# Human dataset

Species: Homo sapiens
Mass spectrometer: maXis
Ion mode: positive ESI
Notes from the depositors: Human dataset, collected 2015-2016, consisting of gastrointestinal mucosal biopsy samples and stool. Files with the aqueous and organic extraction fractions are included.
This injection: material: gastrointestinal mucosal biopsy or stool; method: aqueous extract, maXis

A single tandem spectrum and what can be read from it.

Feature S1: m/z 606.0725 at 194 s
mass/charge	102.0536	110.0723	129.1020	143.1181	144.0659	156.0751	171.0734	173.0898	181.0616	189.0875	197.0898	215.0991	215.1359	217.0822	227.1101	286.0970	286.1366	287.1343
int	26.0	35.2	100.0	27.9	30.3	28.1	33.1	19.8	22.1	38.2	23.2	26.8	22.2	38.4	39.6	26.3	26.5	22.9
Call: Small ions: 143.1181 C7H15N2O+, 102.0536 C4H8NO2+.
